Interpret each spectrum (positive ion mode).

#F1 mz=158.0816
158.0816 18 C7H12NO3+ (precursor) | 148.0188 4 | 146.9617 4 | 144.0494 4 | 132.0110 5 | 130.0863 12 C6H12NO2+ (loss of CO) | 130.0654 73 | 128.9508 3 | 125.0028 100 | 122.0547 5 | 113.0600 92 C6H9O2+ (loss of CH3NO) | 112.0761 41 C6H10NO+ (loss of CH2O2) | 106.9923 31 | 97.0081 37 | 95.0497 46 C6H7O+ (loss of CH5NO2) | 94.0655 4 | 85.0654 8 C5H9O+ (loss of C2H3NO2) | 84.0815 6 C5H10N+ (loss of C2H2O3) | 83.0497 4 | 78.9976 10 | 74.0243 67 C2H4NO2+ (loss of C5H8O) | 72.9381 6 | 72.0816 10 C4H10N+ (loss of C3H2O3) | 71.0498 3 | 70.0658 5 C4H8N+ (loss of C3H4O3) | 67.0549 16 C5H7+ (loss of C2H5NO3) | 56.9655 7 | 55.9351 5
Identity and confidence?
The ion is C7H12NO3+. (p = 0.98). tR 44 s.

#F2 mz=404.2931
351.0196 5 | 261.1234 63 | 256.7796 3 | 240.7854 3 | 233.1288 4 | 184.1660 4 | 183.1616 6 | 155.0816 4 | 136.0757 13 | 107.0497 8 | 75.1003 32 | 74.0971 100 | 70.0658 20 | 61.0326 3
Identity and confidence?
Low-mass fragments fit 136.0757 C8H10NO+, 107.0497 C7H7O+, 74.0971 C4H12N+. tR 65 s.

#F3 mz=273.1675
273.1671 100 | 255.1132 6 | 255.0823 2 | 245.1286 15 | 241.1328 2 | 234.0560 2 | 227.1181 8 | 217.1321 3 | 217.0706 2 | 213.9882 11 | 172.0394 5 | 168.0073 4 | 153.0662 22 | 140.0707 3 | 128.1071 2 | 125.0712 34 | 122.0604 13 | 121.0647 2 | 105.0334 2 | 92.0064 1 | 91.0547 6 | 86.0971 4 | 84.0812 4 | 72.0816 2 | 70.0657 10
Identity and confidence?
Low-mass fragments fit 128.1071 C7H14NO+, 125.0712 C6H9N2O+, 122.0604 C7H8NO+, 91.0547 C7H7+, 84.0812 C5H10N+, 70.0657 C4H8N+. Often a marker: 91.0547 (benzyl or tropylium), 70.0657 (proline immonium); isomers are possible. tR 112 s.

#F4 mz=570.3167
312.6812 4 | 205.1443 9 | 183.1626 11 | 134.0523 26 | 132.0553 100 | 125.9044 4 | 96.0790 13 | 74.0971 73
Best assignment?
Low-mass fragments fit 74.0971 C4H12N+. Formula candidates: C27H50NNaO8P+ (score 0.33, explains 76%). tR 51 s.

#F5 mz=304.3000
304.2998 100 C21H38N+ (precursor) | 248.9506 1 | 212.2372 11 C14H30N+ (loss of C7H8) | 189.7938 1 | 129.9869 6 | 129.9769 1 | 118.9940 1 | 91.0548 23 C7H7+ | 85.1016 2 C6H13+ | 80.9482 2 | 80.0501 32 C5H6N+ | 71.0861 3 C5H11+ | 64.8941 1 | 62.9823 4 | 58.0659 9 C3H8N+ | 57.0706 6 C4H9+
Best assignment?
[M]+ of C21H38N; probably Benzododecinium, CCCCCCCCCCCC[N+](C)(C)Cc1ccccc1 or a near isomer. (p = 0.71). tR 407 s.
Candidates for C21H38N [M]+, with the chance of each: Benzododecinium, CCCCCCCCCCCC[N+](C)(C)Cc1ccccc1: 0.71; Cetylpyridinium, CCCCCCCCCCCCCCCC[n+]1ccccc1: 0.06; other: 0.23

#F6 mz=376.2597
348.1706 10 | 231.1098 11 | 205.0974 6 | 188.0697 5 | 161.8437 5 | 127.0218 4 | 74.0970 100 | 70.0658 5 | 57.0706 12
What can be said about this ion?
Low-mass fragments fit 74.0970 C4H12N+. Formula candidates: C21H34N3O3+ (score 0.31, explains 40%). tR 215 s.

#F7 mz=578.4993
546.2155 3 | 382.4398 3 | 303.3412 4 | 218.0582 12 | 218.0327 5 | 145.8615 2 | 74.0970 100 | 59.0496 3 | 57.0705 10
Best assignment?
Low-mass fragments fit 74.0970 C4H12N+. Formula candidates: C32H68NO7+ (score 0.50, explains 56%). tR 351 s.

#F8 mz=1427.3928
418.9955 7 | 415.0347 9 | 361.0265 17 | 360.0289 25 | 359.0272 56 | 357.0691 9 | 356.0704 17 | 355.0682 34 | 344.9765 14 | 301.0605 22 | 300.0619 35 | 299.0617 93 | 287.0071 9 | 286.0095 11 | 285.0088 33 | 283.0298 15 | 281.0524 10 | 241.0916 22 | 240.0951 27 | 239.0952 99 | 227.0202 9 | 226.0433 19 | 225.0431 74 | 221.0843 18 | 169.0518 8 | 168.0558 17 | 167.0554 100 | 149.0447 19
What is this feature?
Likely siloxane background ion. (p = 0.95). tR 387 s.

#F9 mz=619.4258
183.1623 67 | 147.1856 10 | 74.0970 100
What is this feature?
Low-mass fragments fit 74.0970 C4H12N+. Formula candidates: C42H55N2O2+ (score 0.39, explains 77%). tR 338 s.

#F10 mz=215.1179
192.0321 13 | 187.1230 100 C12H15N2+ (loss of CO) | 174.0214 5 | 170.0962 12 C12H12N+ (loss of CH3NO) | 160.1131 9 C11H14N+ (loss of C2HNO) | 135.9694 13 | 131.9746 8 | 130.0651 10 C9H8N+ (loss of C4H7NO) | 125.0962 11 | 120.0811 5 C8H10N+ (loss of C5H5NO) | 117.9589 22 | 113.9645 11 | 97.1015 14 | 90.9478 4 | 89.9639 9 | 83.0862 11 C6H11+ | 74.0970 22 | 72.9379 7 | 70.0656 6 C4H8N+ | 68.0504 12 C4H6N+ | 67.0549 5 C5H7+ | 57.0706 13 C4H9+ | 55.0549 12 C4H7+
Annotation?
Tentative composition C13H15N2O+. This ion alone may not settle the call. (p = 0.76). tR 527 s.

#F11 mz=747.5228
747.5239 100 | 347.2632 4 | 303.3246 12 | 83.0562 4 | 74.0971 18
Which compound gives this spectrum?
The ion is C38H76NaO12+. This ion alone may not settle the call. tR 349 s.

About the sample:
Organism: Bacillus subtilis
Treatment: asulam
Dataset: ChemProp2-Xenobiotic Metabolism
